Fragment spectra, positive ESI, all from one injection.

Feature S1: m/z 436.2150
strong (>30%): 297.1842 [C20H25O2+]
medium (5-30%): 89.0597 131.0491 [C9H7O+] 145.0648 [C10H9O+] 147.0803 [C10H11O+] 157.0649 [C11H9O+] 279.1738 [C20H23O+] 298.1874 315.1951 [C20H27O3+]
weak (<5%): 81.0700 95.0491 95.0855 [C7H11+] 109.1012 122.0269 [C3H8NO2S+] 131.0855 133.0647 [C9H9O+] 133.0858 135.0804 161.0961 171.0804 183.0804 187.1115 197.0959 203.1429 223.1122 239.1429 269.1892 [C19H25O+] 418.2049
Interpretation: Best ion formula, uncertain: C23H34NO5S+. It comes off at 212 s.

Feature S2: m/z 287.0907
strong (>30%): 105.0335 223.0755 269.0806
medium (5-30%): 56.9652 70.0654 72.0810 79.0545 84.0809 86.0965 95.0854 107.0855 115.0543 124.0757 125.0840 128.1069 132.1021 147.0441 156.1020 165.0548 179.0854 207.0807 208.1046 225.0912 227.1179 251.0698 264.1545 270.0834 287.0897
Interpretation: Neutral losses: H2O to 269.0806, CH2O2 + H2O to 223.0755. By mass alone: 156.1020 C8H14NO2+, 132.1021 C6H14NO2+, 128.1069 C7H14NO+, 124.0757 C7H10NO+, 115.0543 C9H7+, 107.0855 C8H11+, 95.0854 C7H11+, 86.0965 C5H12N+, 84.0809 C5H10N+, 79.0545 C6H7+, 72.0810 C4H10N+, 70.0654 C4H8N+. Commonly read as 86.0965 (leucine or isoleucine immonium), though other structures fit. It comes off at 215 s.

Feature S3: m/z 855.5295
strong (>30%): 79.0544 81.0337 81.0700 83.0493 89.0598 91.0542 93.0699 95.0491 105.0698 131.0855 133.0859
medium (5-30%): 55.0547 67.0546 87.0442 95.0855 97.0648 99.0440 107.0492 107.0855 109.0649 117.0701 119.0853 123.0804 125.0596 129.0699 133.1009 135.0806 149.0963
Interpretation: By mass alone: 149.0963 C10H13O+, 135.0806 C9H11O+, 131.0855 C10H11+, 129.0699 C10H9+, 125.0596 C7H9O2+, 123.0804 C8H11O+, 119.0853 C9H11+, 117.0701 C9H9+, 109.0649 C7H9O+, 107.0855 C8H11+, 107.0492 C7H7O+, 105.0698 C8H9+, 99.0440 C5H7O2+, 97.0648 C6H9O+, 95.0855 C7H11+, 95.0491 C6H7O+, 93.0699 C7H9+, 91.0542 C7H7+, 89.0598 C4H9O2+, 87.0442 C4H7O2+, 83.0493 C5H7O+, 81.0700 C6H9+, 81.0337 C5H5O+, 79.0544 C6H7+, 67.0546 C5H7+, 55.0547 C4H7+. Commonly read as 91.0542 (benzyl or tropylium), 89.0598 (polyethylene glycol unit), though other structures fit. It comes off at 241 s.

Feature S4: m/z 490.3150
strong (>30%): 74.0603 [C3H8NO+] 102.0549 [C4H8NO2+]
medium (5-30%): 56.0499 [C3H6N+] 89.0597 371.2578 [C24H35O3+]
weak (<5%): 73.0286 80.0545 81.0700 84.0809 87.0440 93.0698 95.0854 103.0583 107.0855 109.1011 121.1010 133.0860 133.1012 147.1166 177.1124 307.2415 325.2520 [C23H33O+] 353.2477 [C24H33O2+] 389.2708 447.3481 463.2360 481.2460 490.3198 [precursor]
Interpretation: Best ion formula, uncertain: C28H44NO6+. It comes off at 248 s.

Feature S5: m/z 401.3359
strong (>30%): 72.0810 [C4H10N+] 200.1069 260.1277 401.3372 [precursor]
medium (5-30%): 70.0654 [C4H8N+] 81.0700 [C6H9+] 86.0964 [C5H12N+] 93.0698 [C7H9+] 95.0855 [C7H11+] 107.0856 [C8H11+] 109.1012 [C8H13+] 116.0706 [C5H10NO2+] 119.0855 [C9H11+] 133.1013 212.1639 [C12H22NO2+] 218.1177 226.1799 [C13H24NO2+] 234.1129 259.1435 261.1304 276.1213 313.1789 331.1908 348.2895 [C22H38NO2+] 365.3170 [C22H41N2O2+] 366.3002 [C22H40NO3+] 383.3277 [C22H43N2O3+] 384.3112 [C22H42NO4+]
Interpretation: Likely formula C22H44N2O4 ([M+H]+, ion C22H45N2O4+). A better scan would help confirm this. It comes off at 256 s.

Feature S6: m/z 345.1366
strong (>30%): 83.0492 [C5H7O+] 89.0597 201.0465 [C13H10Cl+]
medium (5-30%): 67.0546 [C5H7+] 69.0702 [C5H9+] 79.0544 [C6H7+] 81.0700 [C6H9+] 91.0542 [C7H7+] 93.0698 [C7H9+] 95.0855 [C7H11+] 105.0699 [C8H9+] 107.0855 [C8H11+] 109.0646 [C7H9O+] 119.0855 [C9H11+] 121.1012 [C9H13+] 133.0859 147.1167 [C11H15+] 165.1273 [C11H17O+] 166.0776 327.2007
weak (<5%): 55.0548 [C4H7+] 83.0855 [C6H11+] 86.0965 109.1011 [C8H13+] 123.0807 [C8H11O+] 123.1165 149.0957 [C10H13O+] 177.1121
Interpretation: [M+H]+ of C19H21ClN2O2; a weak lead is De(carboxymethoxy) cetirizine acetic acid, O=C(O)CN1CCN(C(c2ccccc2)c2ccc(Cl)cc2)CC1 or something close to it. It comes off at 261 s.
Ranked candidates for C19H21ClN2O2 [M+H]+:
De(carboxymethoxy) cetirizine acetic acid, O=C(O)CN1CCN(C(c2ccccc2)c2ccc(Cl)cc2)CC1, p=0.41
something else, p=0.59

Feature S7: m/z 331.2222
strong (>30%): 60.0448 [C2H6NO+] 72.0810 [C4H10N+] 81.0700 [C6H9+] 95.0854 [C7H11+] 118.0862 [C5H12NO2+] 212.2009 [C13H26NO+]
medium (5-30%): 67.0544 [C5H7+] 69.0701 [C5H9+] 79.0545 [C6H7+] 86.0965 [C5H12N+] 93.0699 [C7H9+] 99.0804 [C6H11O+] 105.0698 [C8H9+] 107.0854 [C8H11+] 109.1012 [C8H13+] 119.0853 [C9H11+] 121.1011 [C9H13+] 133.1011 135.1167 [C10H15+] 144.1384 [C8H18NO+] 149.0599 [C9H9O2+] 186.1493 [C10H20NO2+] 200.0707 214.1442 [C11H20NO3+] 277.2162 295.2293 312.2013 313.2110 [C16H29N2O4+]
Interpretation: Best ion formula, uncertain: C16H31N2O5+. This spectrum alone may not be enough to confirm it. It comes off at 261 s.

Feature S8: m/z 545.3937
strong (>30%): 157.1336 [C8H17N2O+]
medium (5-30%): 84.0808 [C5H10N+] 98.0964 [C6H12N+] 128.1069 [C7H14NO+] 140.0681
weak (<5%): 70.0653 86.0965 89.0597 158.1372
Interpretation: Best ion formula, uncertain: C32H53N2O5+. It comes off at 262 s.
Ranked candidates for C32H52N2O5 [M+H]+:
CC=CCC1(C)CC(OC(=O)NC(=O)C2CN(C)CCC2C)C2(C)C(C)CCC3(CCC(OC)C32)C(C)C1=O, p=0.17
CCCC=CC1(C)CC(OC(=O)NC(=O)C2CN(C)CCC2C)C2(C)C(C)CCC3(CCC(=O)C32)C(C)C1O, p=0.09
something else, p=0.74

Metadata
Organism or sample type: Homo sapiens
MS platform: Q Exactive
Study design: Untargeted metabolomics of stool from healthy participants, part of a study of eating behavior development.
Sample metadata: method: C18 RP-UHPLC, Q Exactive, positive mode; clinical group: healthy; extract: ethanol-water (9:1); material: stool
Dataset: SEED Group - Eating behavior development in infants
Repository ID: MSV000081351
